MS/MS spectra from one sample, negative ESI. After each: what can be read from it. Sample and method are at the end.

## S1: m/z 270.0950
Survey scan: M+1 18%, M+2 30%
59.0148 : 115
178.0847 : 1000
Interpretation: Ion formula C12H16NO6-; adduct and structure open. This scan alone may not settle the call. It comes off at 4.7 min. Energy setting: 30.

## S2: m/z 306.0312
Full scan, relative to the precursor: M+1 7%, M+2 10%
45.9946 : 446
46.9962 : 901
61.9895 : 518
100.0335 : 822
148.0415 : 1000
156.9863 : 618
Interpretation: Tentative composition C10H12NO8S-. This ion alone may not settle the call. It comes off at 4.6 min. Energy setting: 30.
Annotated peaks: 148.0415: C8H6NO2- | 46.9962: CH3S-

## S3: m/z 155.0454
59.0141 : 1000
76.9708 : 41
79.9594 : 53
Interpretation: Ion formula C6H7N2O3-; adduct and structure open. This ion alone may not settle the call. It comes off at 4.7 min. Energy setting: 30.
Annotated peaks: 59.0141: C2H3O2- (C4H4N2O lost)

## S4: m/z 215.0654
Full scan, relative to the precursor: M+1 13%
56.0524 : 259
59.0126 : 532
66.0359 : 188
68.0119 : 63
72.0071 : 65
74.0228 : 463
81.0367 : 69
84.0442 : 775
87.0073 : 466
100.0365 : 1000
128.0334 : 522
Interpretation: Tentative composition C8H11N2O5-. It comes off at 4.7 min. Energy setting: 30.
Annotated peaks: 128.0334: C5H6NO3- (C3H5NO2 lost) | 87.0073: C3H3O3- | 84.0442: C4H6NO- | 74.0228: C2H4NO2- | 72.0071: C2H2NO2- | 66.0359: C4H4N- | 59.0126: C2H3O2-

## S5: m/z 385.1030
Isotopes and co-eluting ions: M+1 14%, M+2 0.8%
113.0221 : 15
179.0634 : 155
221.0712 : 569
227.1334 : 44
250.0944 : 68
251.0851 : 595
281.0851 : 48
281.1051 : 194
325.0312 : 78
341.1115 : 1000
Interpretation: Neutral losses: CO2 to 341.1115. Formula candidates: C12H22N2O10P- 0.18. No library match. It comes off at 4.7 min. Energy setting: 30.

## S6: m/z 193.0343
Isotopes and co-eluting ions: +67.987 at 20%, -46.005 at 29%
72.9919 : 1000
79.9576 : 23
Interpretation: Ion formula C6H9O7-; adduct and structure open. This scan alone may not settle the call. It comes off at 4.7 min. Energy setting: 30.
Annotated peaks: 72.9919: C2HO3-

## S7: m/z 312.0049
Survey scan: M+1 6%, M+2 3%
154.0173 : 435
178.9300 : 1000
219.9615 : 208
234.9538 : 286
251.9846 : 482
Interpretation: Reads as inorganic or metal-containing ion. This scan alone may not settle the call. It comes off at 4.7 min. Energy setting: 30.

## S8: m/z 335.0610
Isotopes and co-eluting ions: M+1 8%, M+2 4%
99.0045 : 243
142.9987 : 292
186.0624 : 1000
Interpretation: Tentative composition C12H15O11-. This scan alone may not settle the call. Some main peaks are unassigned, so the spectrum may be mixed. It comes off at 4.7 min. Energy setting: 30.

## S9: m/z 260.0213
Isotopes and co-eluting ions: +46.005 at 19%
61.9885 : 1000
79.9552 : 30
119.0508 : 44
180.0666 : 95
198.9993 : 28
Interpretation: Tentative composition C9H10NO6S-. It comes off at 4.7 min. Energy setting: 30.
Annotated peaks: 180.0666: C9H10NO3- (SO3 lost) | 119.0508: C8H7O-

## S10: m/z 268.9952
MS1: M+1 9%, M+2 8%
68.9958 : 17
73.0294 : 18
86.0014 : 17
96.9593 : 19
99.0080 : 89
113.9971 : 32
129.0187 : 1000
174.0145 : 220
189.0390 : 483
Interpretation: C7H9O9S-; most likely C7H10O9S as [M-H]-. No structure assigned. It comes off at 4.7 min. Energy setting: 30.
Candidates for C7H10O9S [M-H]-, with the chance of each: COC1=C(OS(=O)(=O)O)C(=O)OC1C(O)CO (in silico), p=13% | COC1=C(OS(=O)(=O)O)C(C(O)CO)OC1=O (in silico), p=8% | not listed, p=79%
Annotated peaks: 189.0390: C7H9O6- (SO3 lost) | 129.0187: C5H5O4- | 99.0080: C4H3O3-

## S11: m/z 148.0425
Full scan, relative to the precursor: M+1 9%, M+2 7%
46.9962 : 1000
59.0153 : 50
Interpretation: Likely Methionine, CSCCC(N)C(=O)O (C5H11NO2S, [M-H]-). Likely class: Carboxylic acids and derivatives. This scan alone may not settle the call. It comes off at 4.6 min. Energy setting: 30.
Candidates for C5H11NO2S [M-H]-, with the chance of each: Methionine, CSCCC(N)C(=O)O, p=84% | not listed, p=16%
Annotated peaks: 59.0153: C2H3O2- acetate or sugar cross-ring ion | 46.9962: CH3S-

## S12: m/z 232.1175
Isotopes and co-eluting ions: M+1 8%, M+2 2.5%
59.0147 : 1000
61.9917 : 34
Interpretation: C10H18NO5-; most likely C10H19NO5 as [M-H]-. No structure assigned. This scan alone may not settle the call. It comes off at 4.7 min. Energy setting: 30.
Annotated peaks: 59.0147: C2H3O2-

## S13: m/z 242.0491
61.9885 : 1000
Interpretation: Ion formula C6H12NO9-; adduct and structure open. This scan alone may not settle the call. It comes off at 4.7 min. Energy setting: 30.

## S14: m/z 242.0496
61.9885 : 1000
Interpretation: Ion formula C6H12NO9-; adduct and structure open. This scan alone may not settle the call. It comes off at 4.7 min. Energy setting: 30.

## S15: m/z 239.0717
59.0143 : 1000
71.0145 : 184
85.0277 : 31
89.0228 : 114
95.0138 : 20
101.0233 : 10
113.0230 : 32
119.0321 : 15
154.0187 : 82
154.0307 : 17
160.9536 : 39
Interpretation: Small ions: 89.0228 C3H5O3-, 71.0145 C3H3O2-, 59.0143 C2H3O2-. Formula candidates: C7H15N2O5S- 0.08. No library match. The spectrum may be mixed. It comes off at 4.7 min. Energy setting: 30.

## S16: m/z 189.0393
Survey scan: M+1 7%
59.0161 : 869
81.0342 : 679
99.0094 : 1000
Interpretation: C7H9O6-; most likely C7H10O6 as [M-H]-. No structure assigned. It comes off at 4.7 min. Energy setting: 30.
Candidates for C7H10O6 [M-H]-, with the chance of each: 3-Dehydroquinic acid, O=C1CC(O)(C(=O)O)CC(O)C1O, p=41% | 4-O-acetyl 1-O-(hydroxymethyl) butanedioate, CC(=O)OC(=O)CCC(=O)OCO, p=5% | 2,2-dihydroxy-3-methyl-1,4-dioxocane-5,8-dione, CC1OC(=O)CCC(=O)OC1(O)O, p=4% | not listed, p=50%
Annotated peaks: 99.0094: C4H3O3- (C3H6O3 lost) | 81.0342: C5H5O-

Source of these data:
MS platform: ABI Sciex 6600 TripleTOF
Study design: Two symbiotic corals, the stony coral Galaxea fascicularis and the soft coral Clavularia inflata, were exposed to acute heat stress (33 °C for 72 h) or kept at 27 °C. Whole holobiont metabolomes were compared to identify lineage-specific thermal responses.
Method: HILIC, negative mode
Run type: pooled QC
Sample: chromatography: HILIC; ACQUITY UPLC BEH Amide (100 x 2.1mm,1.7um); sample source: holobiont; material: Holobiont
Study: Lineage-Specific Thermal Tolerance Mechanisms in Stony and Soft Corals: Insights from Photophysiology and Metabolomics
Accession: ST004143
